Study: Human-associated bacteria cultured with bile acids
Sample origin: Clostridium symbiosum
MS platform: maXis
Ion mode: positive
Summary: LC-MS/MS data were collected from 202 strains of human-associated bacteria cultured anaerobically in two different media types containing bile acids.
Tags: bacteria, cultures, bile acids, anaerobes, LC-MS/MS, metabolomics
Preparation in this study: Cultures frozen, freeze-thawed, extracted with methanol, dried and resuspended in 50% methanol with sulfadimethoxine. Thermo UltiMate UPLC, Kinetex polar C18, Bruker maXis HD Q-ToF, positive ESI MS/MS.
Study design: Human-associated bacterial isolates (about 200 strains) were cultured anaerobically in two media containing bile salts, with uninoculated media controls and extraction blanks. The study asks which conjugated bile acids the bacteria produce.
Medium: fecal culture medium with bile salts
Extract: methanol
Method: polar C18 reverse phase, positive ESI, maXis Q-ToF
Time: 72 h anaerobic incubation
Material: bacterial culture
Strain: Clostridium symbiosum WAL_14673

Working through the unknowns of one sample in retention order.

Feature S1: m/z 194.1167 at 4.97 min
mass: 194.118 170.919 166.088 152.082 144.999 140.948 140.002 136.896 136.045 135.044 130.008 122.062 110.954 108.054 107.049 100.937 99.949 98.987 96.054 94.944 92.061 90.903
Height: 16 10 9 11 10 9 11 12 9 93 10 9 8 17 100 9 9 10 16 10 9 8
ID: Losses from the precursor: C3H9N to 135.044. Composition C11H16NO2+; not identified further. A better scan would help confirm this.

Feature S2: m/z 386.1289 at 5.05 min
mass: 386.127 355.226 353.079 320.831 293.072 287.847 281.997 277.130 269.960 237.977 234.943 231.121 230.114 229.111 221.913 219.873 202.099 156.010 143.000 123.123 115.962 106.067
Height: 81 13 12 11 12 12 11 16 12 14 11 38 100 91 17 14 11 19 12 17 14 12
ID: Peaks explained: 293.072 C12H13N4O3S+, 277.130 C13H17N4O3+, 231.121 C15H19S+. C18H20N5O3S+; most likely C18H19N5O3S as [M+H]+. No structure assigned.

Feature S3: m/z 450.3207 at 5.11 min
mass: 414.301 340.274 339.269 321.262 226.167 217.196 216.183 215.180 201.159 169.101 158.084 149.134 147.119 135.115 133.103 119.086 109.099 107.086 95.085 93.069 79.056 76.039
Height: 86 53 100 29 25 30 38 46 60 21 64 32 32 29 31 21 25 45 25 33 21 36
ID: Losses from the precursor: 2 H2O to 414.301. Assigned ions: 414.301 C26H40NO3+, 339.269 C24H35O+. Likely glycodeoxycholic acid, CC(CCC(=O)NCC(=O)O)C1CCC2C3CCC4CC(O)CCC4(C)C3CC(O)C12C or a close isomer (C26H43NO5, [M+H]+).

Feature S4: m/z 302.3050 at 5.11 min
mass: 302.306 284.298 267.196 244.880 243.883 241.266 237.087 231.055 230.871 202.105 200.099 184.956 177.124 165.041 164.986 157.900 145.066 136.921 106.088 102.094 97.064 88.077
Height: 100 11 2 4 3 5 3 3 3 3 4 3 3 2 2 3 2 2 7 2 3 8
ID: Best ion formula, uncertain: C18H40NO2+.

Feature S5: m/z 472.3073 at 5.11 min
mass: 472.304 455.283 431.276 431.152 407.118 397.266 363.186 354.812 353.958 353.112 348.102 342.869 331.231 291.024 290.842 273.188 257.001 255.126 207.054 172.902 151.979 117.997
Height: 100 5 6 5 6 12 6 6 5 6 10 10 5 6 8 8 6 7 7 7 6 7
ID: Best ion formula, uncertain: C28H42NO5+. A better scan would help confirm this.

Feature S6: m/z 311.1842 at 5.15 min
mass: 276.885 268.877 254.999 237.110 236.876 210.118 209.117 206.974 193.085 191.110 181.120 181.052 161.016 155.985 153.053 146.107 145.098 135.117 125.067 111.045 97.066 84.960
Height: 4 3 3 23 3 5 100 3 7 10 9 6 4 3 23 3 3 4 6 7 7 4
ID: Best ion formula, uncertain: C17H27O5+. A better scan would help confirm this.
Candidates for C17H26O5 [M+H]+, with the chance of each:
- 0.12 COCCCOc1cc(CC(C(=O)O)C(C)C)ccc1OC
- 0.88 something else

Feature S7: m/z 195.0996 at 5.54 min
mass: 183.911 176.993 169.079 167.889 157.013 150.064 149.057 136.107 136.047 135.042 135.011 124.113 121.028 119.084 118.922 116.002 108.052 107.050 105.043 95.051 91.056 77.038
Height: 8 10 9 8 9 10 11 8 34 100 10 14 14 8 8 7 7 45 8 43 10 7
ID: Losses from the precursor: C2H6O to 149.057. Best ion formula, uncertain: C9H16NaO3+. A better scan would help confirm this.

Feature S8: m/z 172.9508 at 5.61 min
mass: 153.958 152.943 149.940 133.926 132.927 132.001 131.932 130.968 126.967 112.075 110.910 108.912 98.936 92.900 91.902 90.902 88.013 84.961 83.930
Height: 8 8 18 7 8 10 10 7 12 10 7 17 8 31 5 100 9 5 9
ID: Reads as inorganic or metal-containing ion.

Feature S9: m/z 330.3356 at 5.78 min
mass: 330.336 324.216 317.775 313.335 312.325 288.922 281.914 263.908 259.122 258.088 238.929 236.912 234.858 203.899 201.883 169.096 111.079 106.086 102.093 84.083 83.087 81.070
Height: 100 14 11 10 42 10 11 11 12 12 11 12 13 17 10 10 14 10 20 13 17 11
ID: Losses from the precursor: H2O to 312.325. Fragment formulas: 312.325 C20H42NO+, 106.086 C4H12NO2+, 81.070 C6H9+. Best ion formula, uncertain: C20H44NO2+.

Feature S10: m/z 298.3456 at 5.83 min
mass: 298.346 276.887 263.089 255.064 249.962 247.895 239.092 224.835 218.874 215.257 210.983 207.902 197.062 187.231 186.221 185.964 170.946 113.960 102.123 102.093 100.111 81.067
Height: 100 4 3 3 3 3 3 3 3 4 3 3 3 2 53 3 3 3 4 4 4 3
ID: Composition C20H44N+; not identified further. A better scan would help confirm this.

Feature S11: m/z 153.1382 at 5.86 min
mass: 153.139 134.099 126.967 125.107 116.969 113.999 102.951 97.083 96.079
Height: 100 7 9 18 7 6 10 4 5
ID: Losses from the precursor: C2H4 to 125.107. Composition C9H17N2+; not identified further.

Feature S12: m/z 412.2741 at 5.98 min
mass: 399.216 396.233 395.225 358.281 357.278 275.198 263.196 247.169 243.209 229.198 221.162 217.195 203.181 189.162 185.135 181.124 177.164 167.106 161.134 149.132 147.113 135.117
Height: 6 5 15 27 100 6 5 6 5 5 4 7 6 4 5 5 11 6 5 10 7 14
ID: Fragments with one fitting formula: 149.132 C11H17+, 135.117 C10H15+.

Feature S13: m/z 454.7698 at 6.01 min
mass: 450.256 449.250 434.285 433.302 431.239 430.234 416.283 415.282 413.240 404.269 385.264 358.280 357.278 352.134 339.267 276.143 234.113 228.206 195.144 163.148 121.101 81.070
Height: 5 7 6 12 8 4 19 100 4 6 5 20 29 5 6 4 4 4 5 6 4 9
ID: Fragments with one fitting formula: 163.148 C12H19+, 81.070 C6H9+.

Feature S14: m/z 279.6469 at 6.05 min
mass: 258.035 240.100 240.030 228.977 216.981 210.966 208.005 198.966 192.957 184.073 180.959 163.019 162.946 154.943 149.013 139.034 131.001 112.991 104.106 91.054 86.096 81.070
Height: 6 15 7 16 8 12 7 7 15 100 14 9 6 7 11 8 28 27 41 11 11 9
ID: No annotation.

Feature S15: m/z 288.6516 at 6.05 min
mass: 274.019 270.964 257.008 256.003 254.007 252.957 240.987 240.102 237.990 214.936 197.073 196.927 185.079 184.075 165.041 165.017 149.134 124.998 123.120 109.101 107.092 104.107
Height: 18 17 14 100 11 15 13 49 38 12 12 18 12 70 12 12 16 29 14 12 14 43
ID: Unassigned.

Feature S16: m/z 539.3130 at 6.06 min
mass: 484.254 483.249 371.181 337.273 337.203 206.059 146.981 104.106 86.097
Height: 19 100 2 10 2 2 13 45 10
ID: Losses from the precursor: C4H8 to 483.249. Fragments with one fitting formula: 104.106 C5H14NO+, 86.097 C5H12N+.

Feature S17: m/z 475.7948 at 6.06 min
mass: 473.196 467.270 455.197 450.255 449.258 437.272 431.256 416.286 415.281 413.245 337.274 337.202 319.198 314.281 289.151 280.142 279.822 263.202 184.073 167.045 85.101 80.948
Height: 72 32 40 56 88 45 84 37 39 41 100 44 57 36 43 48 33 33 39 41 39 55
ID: Fragments with one fitting formula: 85.101 C6H13+.

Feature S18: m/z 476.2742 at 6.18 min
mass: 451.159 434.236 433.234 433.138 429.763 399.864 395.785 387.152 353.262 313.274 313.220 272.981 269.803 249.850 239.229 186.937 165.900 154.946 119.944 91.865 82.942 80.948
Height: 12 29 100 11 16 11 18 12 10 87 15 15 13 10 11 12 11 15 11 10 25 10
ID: Peaks explained: 433.234 C19H39NaO7P+, 313.274 C19H37O3+. Tentatively the lipid LPE 16:0 (C21H44NO7P, [M+Na]+).

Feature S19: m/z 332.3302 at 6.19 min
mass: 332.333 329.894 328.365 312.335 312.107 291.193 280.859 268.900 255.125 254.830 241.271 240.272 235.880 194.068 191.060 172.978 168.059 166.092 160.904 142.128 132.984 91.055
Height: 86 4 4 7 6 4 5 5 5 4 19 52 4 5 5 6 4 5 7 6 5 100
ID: Tentatively Benzyl-dimethyl-tetradecylammonium, CCCCCCCCCCCCCC[N+](C)(C)Cc1ccccc1 or a related isomer (C23H42N, [M]+).
Candidates, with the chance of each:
- 0.56 Benzyl-dimethyl-tetradecylammonium, CCCCCCCCCCCCCC[N+](C)(C)Cc1ccccc1 as [M]+
- 0.06 Piptamine(antibiotic), CCCCCCCCCCCCCCCN(C)Cc1ccccc1 as [M+H]+
- 0.06 N-benzylhexadecan-1-amine, CCCCCCCCCCCCCCCCNCc1ccccc1 as [M+H]+
- 0.32 something else

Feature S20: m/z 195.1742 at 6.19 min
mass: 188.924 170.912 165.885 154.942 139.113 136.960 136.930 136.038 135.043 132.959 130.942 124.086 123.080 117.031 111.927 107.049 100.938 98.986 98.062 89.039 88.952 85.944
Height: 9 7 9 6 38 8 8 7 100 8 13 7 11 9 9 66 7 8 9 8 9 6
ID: Composition C13H23O+; not identified further. A better scan would help confirm this.

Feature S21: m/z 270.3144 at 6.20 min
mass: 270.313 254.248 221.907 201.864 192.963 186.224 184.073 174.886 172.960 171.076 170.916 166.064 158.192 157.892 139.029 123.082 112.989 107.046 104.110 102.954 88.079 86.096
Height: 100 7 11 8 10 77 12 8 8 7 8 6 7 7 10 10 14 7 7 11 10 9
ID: Fragments with one fitting formula: 86.096 C5H12N+.

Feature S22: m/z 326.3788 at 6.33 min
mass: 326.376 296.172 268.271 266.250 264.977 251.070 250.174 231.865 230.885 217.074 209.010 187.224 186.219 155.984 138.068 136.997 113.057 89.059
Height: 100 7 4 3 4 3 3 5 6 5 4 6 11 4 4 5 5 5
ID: Best ion formula, uncertain: C22H48N+.
